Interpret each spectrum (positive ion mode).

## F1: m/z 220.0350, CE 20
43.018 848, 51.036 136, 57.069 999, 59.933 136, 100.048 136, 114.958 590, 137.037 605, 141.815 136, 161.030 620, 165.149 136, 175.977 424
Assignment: Candidate ion formulas, none certain: C7H11NO5P+ (score 0.53, explains 68%). The first would be C7H10NO5P as [M+H]+. Under C7H11NO5P+: peaks explained: 137.037 C4H10O3P+, 114.958 C3O3P+, 57.069 C4H9+, 43.018 C2H3O+. RT 0.0 min.

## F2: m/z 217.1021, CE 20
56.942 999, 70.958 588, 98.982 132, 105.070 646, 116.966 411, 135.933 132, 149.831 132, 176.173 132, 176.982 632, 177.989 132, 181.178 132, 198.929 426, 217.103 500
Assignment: Likely inorganic or metal-containing ion. This scan alone may not settle the call. Estimated probability 0.78. RT 0.5 min.

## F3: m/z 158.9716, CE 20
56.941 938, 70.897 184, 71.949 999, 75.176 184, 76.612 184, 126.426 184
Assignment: Likely inorganic or metal-containing ion. This scan alone may not settle the call. Estimated probability 0.78. RT 0.4 min.

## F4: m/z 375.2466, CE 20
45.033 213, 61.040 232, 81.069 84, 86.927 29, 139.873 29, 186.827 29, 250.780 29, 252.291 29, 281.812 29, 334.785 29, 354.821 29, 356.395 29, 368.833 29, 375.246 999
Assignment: Fragments with one fitting formula: 45.033 C2H5O+. RT 0.0 min.

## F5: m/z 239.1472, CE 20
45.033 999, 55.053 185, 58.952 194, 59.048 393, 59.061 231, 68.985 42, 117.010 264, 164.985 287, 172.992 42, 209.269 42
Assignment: Fragments with one fitting formula: 59.061 C2H7N2+, 59.048 C3H7O+, 55.053 C4H7+, 45.033 C2H5O+. Candidate ion formulas, none certain: C10H23O6+ (score 0.38, explains 44%). RT 0.4 min.

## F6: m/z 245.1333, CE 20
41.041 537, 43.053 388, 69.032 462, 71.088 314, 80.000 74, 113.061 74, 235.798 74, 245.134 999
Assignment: Fragments with one fitting formula: 113.061 C6H9O2+, 43.053 C3H7+. RT 0.3 min.

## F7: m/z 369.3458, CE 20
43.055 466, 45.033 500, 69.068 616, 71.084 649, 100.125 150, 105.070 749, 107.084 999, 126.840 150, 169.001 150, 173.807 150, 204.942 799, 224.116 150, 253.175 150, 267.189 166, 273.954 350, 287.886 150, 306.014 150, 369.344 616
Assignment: Fragments with one fitting formula: 105.070 C8H9+, 71.084 C5H11+, 69.068 C5H9+, 45.033 C2H5O+, 43.055 C3H7+. RT 0.5 min.

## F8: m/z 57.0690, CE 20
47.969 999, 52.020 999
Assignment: Best ion formula, uncertain: C4H9+. Possibly formed in the source. RT 0.4 min.

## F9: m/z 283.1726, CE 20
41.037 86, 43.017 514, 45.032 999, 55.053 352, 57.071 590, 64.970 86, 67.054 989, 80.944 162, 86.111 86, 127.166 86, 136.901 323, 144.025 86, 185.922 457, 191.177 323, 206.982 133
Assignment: Likely formula C12H26O7 ([M+H]+, ion C12H27O7+). This scan alone may not settle the call. Estimated probability 0.79. RT 0.5 min.
Structure candidates for C12H26O7 [M+H]+, most likely first: Hexaethylene glycol, OCCOCCOCCOCCOCCOCCO, p=0.18; OCCOCC(CCO)(COCCO)COCCO, p=0.08; something else, p=0.74
Assigned peaks: 41.037 C3H5+; 43.017 C2H3O+; 45.032 C2H5O+; 55.053 C4H7+; 57.071 C4H9+; 67.054 C5H7+

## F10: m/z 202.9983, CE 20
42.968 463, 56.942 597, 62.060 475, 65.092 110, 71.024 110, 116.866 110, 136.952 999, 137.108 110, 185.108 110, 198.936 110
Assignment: Likely inorganic or metal-containing ion. Estimated probability 0.65. RT 0.5 min.

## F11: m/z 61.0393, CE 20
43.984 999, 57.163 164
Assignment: The ion is CH5N2O+. This scan alone may not settle the call. Much of the strong signal is not assigned to this ion. RT 0.4 min.

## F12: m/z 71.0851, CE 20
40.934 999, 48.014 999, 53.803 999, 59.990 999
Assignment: Best ion formula, uncertain: C5H11+. Much of the strong signal is not assigned to this ion. RT 0.5 min.

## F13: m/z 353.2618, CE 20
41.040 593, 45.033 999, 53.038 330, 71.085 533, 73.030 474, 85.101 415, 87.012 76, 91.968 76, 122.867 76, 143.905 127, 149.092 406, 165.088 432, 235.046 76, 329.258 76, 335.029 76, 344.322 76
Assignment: Fragments with one fitting formula: 85.101 C6H13+, 73.030 C3H5O2+, 71.085 C5H11+, 45.033 C2H5O+, 41.040 C3H5+. Candidate ion formulas, none certain: C16H37N2O6+ (score 0.15, explains 75%). RT 0.4 min.

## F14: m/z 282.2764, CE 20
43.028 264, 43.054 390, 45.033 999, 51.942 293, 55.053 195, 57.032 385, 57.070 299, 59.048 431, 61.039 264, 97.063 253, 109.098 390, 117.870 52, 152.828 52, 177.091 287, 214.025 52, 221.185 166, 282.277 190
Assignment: Best ion formula, uncertain: C18H36NO+. This scan alone may not settle the call. Estimated probability 0.78. RT 0.4 min.
Assigned peaks: 43.054 C3H7+; 45.033 C2H5O+; 55.053 C4H7+; 57.032 C3H5O+; 57.070 C4H9+; 59.048 C3H7O+; 97.063 C6H9O+; 282.277 precursor

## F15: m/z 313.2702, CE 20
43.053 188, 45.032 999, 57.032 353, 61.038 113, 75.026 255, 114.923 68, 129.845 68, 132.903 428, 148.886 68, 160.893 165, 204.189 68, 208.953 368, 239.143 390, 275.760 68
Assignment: Fragments with one fitting formula: 57.032 C3H5O+, 45.032 C2H5O+, 43.053 C3H7+. RT 0.5 min.

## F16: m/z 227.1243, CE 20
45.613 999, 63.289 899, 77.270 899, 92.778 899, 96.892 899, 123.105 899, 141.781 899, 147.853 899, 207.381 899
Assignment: Best ion formula, uncertain: C12H19O4+. This scan alone may not settle the call. Much of the strong signal is not assigned to this ion. RT 0.3 min.

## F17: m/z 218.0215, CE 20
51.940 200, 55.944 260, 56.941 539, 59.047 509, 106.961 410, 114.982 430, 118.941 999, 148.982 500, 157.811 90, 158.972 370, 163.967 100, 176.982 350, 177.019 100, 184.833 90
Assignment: Likely inorganic or metal-containing ion. Estimated probability 0.65. RT 0.4 min.

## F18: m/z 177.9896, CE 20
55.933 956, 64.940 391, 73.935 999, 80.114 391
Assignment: Likely inorganic or metal-containing ion. Estimated probability 0.65. RT 0.5 min.

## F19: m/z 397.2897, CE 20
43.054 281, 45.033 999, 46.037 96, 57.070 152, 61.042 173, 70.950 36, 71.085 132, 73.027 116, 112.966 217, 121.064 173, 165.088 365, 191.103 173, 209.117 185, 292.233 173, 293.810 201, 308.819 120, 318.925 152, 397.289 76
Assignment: Fragments with one fitting formula: 73.027 C3H5O2+, 71.085 C5H11+, 57.070 C4H9+, 45.033 C2H5O+, 43.054 C3H7+. RT 0.0 min.

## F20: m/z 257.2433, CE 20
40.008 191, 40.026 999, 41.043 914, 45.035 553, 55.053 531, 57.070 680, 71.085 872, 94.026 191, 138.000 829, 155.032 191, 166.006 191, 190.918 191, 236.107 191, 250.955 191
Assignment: Best ion formula, uncertain: C16H33O2+. This scan alone may not settle the call. Much of the strong signal is not assigned to this ion. RT 0.5 min.

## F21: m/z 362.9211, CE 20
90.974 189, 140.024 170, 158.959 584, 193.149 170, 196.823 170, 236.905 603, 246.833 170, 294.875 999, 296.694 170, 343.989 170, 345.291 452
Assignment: Likely inorganic or metal-containing ion. Estimated probability 0.65. RT 0.3 min.

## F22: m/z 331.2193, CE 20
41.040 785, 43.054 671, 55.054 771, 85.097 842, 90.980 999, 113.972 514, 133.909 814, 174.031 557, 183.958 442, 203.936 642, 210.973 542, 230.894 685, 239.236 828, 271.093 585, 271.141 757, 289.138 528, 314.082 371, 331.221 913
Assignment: Fragments with one fitting formula: 55.054 C4H7+, 43.054 C3H7+, 41.040 C3H5+. RT 0.5 min.

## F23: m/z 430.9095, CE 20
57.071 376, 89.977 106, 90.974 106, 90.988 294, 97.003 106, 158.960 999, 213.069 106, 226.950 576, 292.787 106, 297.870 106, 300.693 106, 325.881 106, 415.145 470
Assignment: Probably not a sample metabolite as such: salt cluster ion, C6H6O12Na7+. This scan alone may not settle the call. Estimated probability 0.83. RT 0.3 min.

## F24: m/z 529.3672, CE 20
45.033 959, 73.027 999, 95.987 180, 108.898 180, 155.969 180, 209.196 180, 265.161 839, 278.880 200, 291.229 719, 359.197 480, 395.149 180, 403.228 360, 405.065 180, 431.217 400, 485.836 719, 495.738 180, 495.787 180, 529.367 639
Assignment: Fragments with one fitting formula: 73.027 C3H5O2+, 45.033 C2H5O+. RT 0.5 min.

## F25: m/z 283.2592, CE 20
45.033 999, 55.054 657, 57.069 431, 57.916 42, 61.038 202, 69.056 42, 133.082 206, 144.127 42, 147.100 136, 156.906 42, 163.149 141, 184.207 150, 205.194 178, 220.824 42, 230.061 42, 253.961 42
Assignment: Fragments with one fitting formula: 57.069 C4H9+, 55.054 C4H7+, 45.033 C2H5O+. Candidate ion formulas, none certain: C18H35O2+ (score 0.09, explains 45%). RT 0.4 min.

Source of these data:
Organism: Homo sapiens
MS platform: Bruker TIMS tof MS
Preparation in this study: Urine centrifuged, passed through 10 kDa FASP membrane (filtrate and residue collected) or left untreated, water-diluted; reversed-phase C18 LC, Bruker timsTOF/QTOF, positive mode, auto-MS/MS.
Run details: extract: FASP filtrate; material: urine; sample source: Urine; factor: Metabolite peak Area
Project: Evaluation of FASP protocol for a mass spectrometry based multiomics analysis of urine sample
